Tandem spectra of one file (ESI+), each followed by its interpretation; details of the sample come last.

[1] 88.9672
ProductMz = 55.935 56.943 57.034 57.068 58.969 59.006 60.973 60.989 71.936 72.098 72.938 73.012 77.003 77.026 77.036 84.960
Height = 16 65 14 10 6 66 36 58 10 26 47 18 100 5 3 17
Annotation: Reads as inorganic or metal-containing ion. A better scan would help confirm this. Elutes at 1083 s.

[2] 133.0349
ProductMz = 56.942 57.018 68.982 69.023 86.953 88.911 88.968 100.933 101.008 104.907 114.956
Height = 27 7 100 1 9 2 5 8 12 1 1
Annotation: Probably not a sample metabolite as such: magnesium adduct ion, MgC3H9O4+. Elutes at 1085 s.

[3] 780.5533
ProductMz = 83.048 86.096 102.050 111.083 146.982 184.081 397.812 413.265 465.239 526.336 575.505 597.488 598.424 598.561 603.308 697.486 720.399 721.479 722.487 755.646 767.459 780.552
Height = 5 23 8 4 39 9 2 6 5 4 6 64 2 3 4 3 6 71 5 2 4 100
label = [C5H7O+] [C5H12N+] - - [C2H5NaO4P+] - - - [C23H39NaO6P+] - - - - - - - - [C39H71NaO8P+ (C3H9N lost)] - - - [precursor]
Annotation: Tentatively the lipid PC 34:2 (C42H80NO8P, [M+Na]+). Elutes at 1085 s.

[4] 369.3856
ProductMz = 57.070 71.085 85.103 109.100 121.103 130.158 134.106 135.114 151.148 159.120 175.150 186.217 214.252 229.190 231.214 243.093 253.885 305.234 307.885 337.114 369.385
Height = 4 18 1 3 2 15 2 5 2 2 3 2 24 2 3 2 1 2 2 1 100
label = [C4H9+] [C5H11+] - - - - - - [C11H19+] - - - [C14H32N+] - - - - - - - [precursor]
Annotation: Best ion formula, uncertain: C23H49N2O+. A better scan would help confirm this. Elutes at 1086 s.

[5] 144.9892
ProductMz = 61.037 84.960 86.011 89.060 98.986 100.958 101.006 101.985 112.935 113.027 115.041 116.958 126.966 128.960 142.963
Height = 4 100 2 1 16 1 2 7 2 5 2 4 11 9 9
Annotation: Reads as inorganic or metal-containing ion. Elutes at 1087 s.

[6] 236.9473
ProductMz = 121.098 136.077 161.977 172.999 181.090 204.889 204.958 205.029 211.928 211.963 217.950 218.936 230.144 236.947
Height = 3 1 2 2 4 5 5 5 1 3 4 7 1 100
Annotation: Losses from the precursor: H2O to 218.936. No formula scored well. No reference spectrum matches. Elutes at 1087 s.

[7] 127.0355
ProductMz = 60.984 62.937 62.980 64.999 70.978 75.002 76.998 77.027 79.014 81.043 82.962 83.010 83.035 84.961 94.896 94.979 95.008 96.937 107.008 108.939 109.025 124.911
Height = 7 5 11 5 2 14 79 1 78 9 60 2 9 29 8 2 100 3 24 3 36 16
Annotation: Probably not a sample metabolite as such: magnesium adduct ion, MgC3H7N2O2+. Elutes at 1089 s.

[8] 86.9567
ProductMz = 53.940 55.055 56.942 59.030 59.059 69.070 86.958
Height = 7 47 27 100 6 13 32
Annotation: No formula scored well. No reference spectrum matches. Elutes at 1089 s.

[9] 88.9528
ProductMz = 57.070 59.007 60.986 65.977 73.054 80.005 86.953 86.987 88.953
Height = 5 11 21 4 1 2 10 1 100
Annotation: Reads as inorganic or metal-containing ion. Elutes at 1090 s.

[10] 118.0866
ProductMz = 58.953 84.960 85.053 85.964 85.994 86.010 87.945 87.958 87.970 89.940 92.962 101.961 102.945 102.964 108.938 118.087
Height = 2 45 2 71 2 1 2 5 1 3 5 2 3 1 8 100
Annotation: Reads as inorganic or metal-containing ion. Elutes at 1091 s.

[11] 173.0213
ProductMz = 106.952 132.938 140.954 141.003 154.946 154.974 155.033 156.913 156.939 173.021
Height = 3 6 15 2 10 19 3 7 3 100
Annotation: Reads as inorganic or metal-containing ion. A better scan would help confirm this. Elutes at 1097 s.

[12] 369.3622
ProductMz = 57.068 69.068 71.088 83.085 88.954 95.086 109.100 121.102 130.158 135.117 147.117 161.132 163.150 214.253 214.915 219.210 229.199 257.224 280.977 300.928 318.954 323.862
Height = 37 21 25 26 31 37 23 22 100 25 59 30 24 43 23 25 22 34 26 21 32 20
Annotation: No formula scored well. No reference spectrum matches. Elutes at 1098 s.

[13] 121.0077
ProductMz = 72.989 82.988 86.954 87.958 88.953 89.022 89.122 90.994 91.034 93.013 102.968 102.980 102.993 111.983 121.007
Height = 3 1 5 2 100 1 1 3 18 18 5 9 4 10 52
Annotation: Reads as inorganic or metal-containing ion. A better scan would help confirm this. Elutes at 1100 s.

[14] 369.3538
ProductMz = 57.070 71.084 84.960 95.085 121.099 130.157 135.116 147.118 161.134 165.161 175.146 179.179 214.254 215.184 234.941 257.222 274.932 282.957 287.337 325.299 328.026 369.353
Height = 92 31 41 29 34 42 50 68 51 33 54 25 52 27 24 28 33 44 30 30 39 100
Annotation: Best ion formula, uncertain: C27H45+. Some main peaks are unassigned, so the spectrum may be mixed. Elutes at 1101 s.

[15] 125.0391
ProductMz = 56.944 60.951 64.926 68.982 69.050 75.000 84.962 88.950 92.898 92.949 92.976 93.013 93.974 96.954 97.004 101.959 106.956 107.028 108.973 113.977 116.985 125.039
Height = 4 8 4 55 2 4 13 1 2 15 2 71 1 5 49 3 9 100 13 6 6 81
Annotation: Probably not a sample metabolite as such: aluminium adduct ion, AlC2H10O4+. Elutes at 1102 s.

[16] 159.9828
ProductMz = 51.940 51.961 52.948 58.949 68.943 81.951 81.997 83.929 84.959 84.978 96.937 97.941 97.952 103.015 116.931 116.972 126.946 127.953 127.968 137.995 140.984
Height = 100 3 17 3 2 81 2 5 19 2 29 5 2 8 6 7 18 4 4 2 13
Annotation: Reads as inorganic or metal-containing ion. Elutes at 1103 s.

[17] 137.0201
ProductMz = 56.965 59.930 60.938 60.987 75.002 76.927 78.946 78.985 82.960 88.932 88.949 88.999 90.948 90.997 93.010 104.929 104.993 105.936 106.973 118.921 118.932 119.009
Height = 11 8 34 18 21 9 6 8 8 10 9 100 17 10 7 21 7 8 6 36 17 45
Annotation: Reads as inorganic or metal-containing ion. Elutes at 1104 s.

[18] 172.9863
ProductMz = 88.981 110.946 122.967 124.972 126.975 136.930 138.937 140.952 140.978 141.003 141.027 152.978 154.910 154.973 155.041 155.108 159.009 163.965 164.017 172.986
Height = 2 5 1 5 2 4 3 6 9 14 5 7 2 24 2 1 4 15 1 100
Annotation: Reads as inorganic or metal-containing ion. A better scan would help confirm this. Elutes at 1104 s.

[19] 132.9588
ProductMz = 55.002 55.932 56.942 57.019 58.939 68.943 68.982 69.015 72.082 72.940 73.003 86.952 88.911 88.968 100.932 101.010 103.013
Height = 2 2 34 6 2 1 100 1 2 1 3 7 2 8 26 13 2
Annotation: Reads as inorganic or metal-containing ion. Elutes at 1106 s.

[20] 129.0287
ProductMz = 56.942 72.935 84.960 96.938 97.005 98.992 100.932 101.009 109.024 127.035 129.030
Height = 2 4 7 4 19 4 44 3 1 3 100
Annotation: Reads as inorganic or metal-containing ion. A better scan would help confirm this. Elutes at 1107 s.

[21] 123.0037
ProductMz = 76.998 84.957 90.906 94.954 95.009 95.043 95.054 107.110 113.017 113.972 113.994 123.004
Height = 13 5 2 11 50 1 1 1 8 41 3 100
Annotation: Losses from the precursor: CO to 95.009, CH2O2 to 76.998. No formula scored well. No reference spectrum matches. Elutes at 1111 s.

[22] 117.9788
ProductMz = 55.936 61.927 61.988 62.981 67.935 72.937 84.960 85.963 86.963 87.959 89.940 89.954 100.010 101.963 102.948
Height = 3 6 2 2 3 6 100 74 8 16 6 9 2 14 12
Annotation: Reads as inorganic or metal-containing ion. Elutes at 1112 s.

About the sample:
MS platform: 6545 Q-TOF LC/MS
Run type: blank
Title: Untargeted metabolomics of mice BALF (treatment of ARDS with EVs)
